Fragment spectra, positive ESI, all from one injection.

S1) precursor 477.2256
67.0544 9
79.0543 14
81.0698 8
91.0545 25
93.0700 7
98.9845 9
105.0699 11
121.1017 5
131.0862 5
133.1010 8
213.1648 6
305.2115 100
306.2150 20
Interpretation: Candidate ion formulas, none certain: C22H38O9P+ (91% of fragment height); C27H34NaO6+ (91% of fragment height). The first would be C22H37O9P as [M+H]+. Assuming C22H38O9P+: peaks explained: 305.2115 C19H29O3+, 213.1648 C16H21+, 133.1010 C10H13+, 131.0862 C10H11+, 121.1017 C9H13+, 105.0699 C8H9+, 98.9845 H4O4P+, 93.0700 C7H9+, 91.0545 C7H7+, 81.0698 C6H9+, 79.0543 C6H7+, 67.0544 C5H7+. RT 793 s.

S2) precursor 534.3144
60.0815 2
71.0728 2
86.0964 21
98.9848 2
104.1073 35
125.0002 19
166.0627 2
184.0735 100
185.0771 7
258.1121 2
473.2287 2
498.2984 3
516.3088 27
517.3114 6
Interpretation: Low-mass fragments fit 104.1073 C5H14NO+, 86.0964 C5H12N+. RT 794 s.

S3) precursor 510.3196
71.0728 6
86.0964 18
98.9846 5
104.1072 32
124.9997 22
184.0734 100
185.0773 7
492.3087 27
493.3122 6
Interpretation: Tentatively the lipid LPC 16:1;O (C24H48NO8P, [M+H]+). Estimated probability 0.94. RT 796 s.
Peak assignments: 492.3087 C24H47NO7P+; 184.0734 C5H15NO4P+; 124.9997 C2H6O4P+; 104.1072 C5H14NO+; 98.9846 H4O4P+; 86.0964 C5H12N+

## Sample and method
Species: Pseudo-nitzschia multistriata
MS platform: Bruker Daltonics maXis series
Run details: medium: artificial sea water; material: cell pellet endo-metabolites
Title: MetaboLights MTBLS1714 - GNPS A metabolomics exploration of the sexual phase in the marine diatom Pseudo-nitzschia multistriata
